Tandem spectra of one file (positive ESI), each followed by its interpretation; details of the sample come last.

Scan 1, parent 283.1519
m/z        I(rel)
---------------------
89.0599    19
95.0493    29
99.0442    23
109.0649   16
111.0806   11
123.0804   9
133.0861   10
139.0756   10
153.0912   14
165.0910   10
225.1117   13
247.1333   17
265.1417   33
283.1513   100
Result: Mass differences fit H2O to 265.1417. Small ions: 89.0599 C4H9O2+. Commonly read as 89.0599 (polyethylene glycol unit), though other structures fit. tR 2.1 min.

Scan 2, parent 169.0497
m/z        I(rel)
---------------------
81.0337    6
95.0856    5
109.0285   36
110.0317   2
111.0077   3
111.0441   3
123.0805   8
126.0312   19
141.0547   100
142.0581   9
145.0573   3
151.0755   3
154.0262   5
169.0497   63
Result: Mass differences fit CO to 141.0547, C2H4O2 to 109.0285. Likely formula C8H8O4 ([M+H]+, ion C8H9O4+). Estimated probability 0.82. tR 1.6 min.
Ranked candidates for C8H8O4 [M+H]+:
0.30 2,6-Dimethoxyquinone, COC1=CC(=O)C=C(OC)C1=O
0.17 2,5-Dimethoxy-1,4-benzoquinone, COC1=CC(=O)C(OC)=CC1=O
0.09 4,5-dimethoxycyclohexa-3,5-diene-1,2-dione, COC1=CC(=O)C(=O)C=C1OC
0.05 3,5-dimethoxycyclohexa-3,5-diene-1,2-dione, COC1=CC(=O)C(=O)C(OC)=C1
0.39 none of these

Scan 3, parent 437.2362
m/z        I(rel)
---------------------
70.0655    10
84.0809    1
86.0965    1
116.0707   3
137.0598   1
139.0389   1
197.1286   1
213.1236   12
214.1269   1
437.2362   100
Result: Small ions: 116.0707 C5H10NO2+, 86.0965 C5H12N+, 70.0655 C4H8N+. Commonly read as 70.0655 (proline immonium), though other structures fit. tR 1.9 min.

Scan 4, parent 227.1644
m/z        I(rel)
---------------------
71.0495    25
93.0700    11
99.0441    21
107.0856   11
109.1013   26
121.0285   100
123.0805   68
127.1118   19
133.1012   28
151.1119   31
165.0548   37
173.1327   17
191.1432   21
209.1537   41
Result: Mass differences fit H2O to 209.1537, 2 H2O to 191.1432, 3 H2O to 173.1327. Likely formula C13H22O3 ([M+H]+, ion C13H23O3+). Estimated probability 0.99. tR 2.0 min.

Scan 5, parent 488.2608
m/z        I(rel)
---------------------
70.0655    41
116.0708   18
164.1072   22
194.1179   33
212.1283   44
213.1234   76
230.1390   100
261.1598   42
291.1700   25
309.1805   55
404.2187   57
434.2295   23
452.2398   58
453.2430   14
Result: Mass differences fit 2 H2O to 452.2398, 3 H2O to 434.2295. Likely formula C22H37N3O9 ([M+H]+, ion C22H38N3O9+). Estimated probability 0.84. tR 1.5 min.
Ranked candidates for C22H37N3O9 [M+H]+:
0.09 CC(C)CC(NCC(=O)C(O)C(O)C(O)CO)C(=O)N1CCCC1C(=O)N1CCCC1C(=O)O (in silico)
0.05 CCC(C)C(NCC(=O)C(O)C(O)C(O)CO)C(=O)N1CCCC1C(=O)N1CCCC1C(=O)O (in silico)
0.86 none of these

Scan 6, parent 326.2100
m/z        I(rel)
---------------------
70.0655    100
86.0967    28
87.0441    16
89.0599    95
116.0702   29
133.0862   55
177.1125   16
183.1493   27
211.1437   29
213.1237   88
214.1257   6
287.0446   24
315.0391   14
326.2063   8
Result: Likely formula C16H27N3O4 ([M+H]+, ion C16H28N3O4+). Estimated probability 0.73. tR 1.3 min.
Ranked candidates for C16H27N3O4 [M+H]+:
0.18 Ile-Pro-Pro, CCC(C)C(N)C(=O)N1CCCC1C(=O)N1CCCC1C(=O)O
0.11 Leu-Pro-Pro, CC(C)CC(N)C(=O)N1CCCC1C(=O)N1CCCC1C(=O)O
0.71 none of these

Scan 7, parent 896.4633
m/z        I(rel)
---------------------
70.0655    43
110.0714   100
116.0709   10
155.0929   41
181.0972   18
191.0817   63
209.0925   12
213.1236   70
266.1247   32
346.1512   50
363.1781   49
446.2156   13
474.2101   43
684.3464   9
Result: Small ions: 116.0709 C5H10NO2+, 70.0655 C4H8N+. Commonly read as 70.0655 (proline immonium), though other structures fit. tR 1.8 min.

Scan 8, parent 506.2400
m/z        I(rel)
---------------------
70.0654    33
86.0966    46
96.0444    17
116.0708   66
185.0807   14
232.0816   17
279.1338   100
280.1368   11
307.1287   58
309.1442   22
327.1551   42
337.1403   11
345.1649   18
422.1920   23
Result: Small ions: 116.0708 C5H10NO2+, 86.0966 C5H12N+, 70.0654 C4H8N+. Commonly read as 70.0654 (proline immonium), though other structures fit. tR 1.7 min.

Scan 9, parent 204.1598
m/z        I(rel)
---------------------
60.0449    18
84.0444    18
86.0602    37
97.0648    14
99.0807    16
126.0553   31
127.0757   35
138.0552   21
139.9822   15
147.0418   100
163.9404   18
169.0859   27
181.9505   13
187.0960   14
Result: Ion formula probably C10H22NO3+. Much of the strong signal is not assigned to this ion. tR 1.4 min.

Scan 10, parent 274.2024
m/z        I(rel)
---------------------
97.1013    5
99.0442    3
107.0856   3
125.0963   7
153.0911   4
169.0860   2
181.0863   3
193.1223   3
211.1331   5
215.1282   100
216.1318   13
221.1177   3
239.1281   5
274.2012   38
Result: Mass differences fit C3H9N to 215.1282. Likely formula C14H28NO4 ([M]+, ion C14H28NO4+). Estimated probability 0.85. tR 2.0 min.
Ranked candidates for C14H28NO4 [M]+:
0.11 2-(8-carboxyoctanoyloxy)ethyl-trimethylazanium, C[N+](C)(C)CCOC(=O)CCCCCCCC(=O)O (in silico)
0.89 none of these

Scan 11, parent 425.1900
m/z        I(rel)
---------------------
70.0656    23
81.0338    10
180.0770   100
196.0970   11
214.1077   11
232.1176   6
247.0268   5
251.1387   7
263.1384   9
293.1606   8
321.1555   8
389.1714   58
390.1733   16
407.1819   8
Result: Small ions: 81.0338 C5H5O+, 70.0656 C4H8N+. Commonly read as 70.0656 (proline immonium), though other structures fit. tR 1.3 min.

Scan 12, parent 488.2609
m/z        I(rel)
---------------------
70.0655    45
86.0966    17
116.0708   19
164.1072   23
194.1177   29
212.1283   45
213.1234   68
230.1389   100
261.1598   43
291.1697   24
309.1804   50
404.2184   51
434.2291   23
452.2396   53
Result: Mass differences fit 2 H2O to 452.2396, 3 H2O to 434.2291. Likely formula C22H37N3O9 ([M+H]+, ion C22H38N3O9+). Estimated probability 0.83. tR 1.7 min.
Ranked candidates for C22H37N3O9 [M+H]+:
0.09 CC(C)CC(NCC(=O)C(O)C(O)C(O)CO)C(=O)N1CCCC1C(=O)N1CCCC1C(=O)O (in silico)
0.05 CCC(C)C(NCC(=O)C(O)C(O)C(O)CO)C(=O)N1CCCC1C(=O)N1CCCC1C(=O)O (in silico)
0.86 none of these

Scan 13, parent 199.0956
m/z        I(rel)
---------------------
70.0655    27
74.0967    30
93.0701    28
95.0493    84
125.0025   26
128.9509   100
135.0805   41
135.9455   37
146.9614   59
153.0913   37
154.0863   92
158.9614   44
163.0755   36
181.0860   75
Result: Mass differences fit H2O to 181.0860, 2 H2O to 163.0755, CH2O2 to 153.0913, CH2O2 + H2O to 135.0805. Small ions: 93.0701 C7H9+, 70.0655 C4H8N+. Commonly read as 70.0655 (proline immonium), though other structures fit. tR 1.4 min.

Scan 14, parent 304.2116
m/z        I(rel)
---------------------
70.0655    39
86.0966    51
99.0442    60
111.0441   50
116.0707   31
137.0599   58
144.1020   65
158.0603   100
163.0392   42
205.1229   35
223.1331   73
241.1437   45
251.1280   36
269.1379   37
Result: Ion formula probably C15H30NO5+. This ion alone may not settle the call. Estimated probability 0.50. tR 1.9 min.

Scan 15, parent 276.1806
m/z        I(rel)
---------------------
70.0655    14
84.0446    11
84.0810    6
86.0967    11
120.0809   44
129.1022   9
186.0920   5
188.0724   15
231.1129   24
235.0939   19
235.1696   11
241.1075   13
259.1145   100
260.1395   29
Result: The ion is C13H26NO5+. This scan alone may not settle the call. Much of the strong signal is not assigned to this ion. tR 1.4 min.

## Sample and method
Species: Homo sapiens
MS platform: Q Exactive
Material: feces
Time: day 14
Extract: ethanol-water (9:1)
Method: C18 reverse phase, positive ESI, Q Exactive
Keywords: SEED, untargeted metabolomics, fecal
Repository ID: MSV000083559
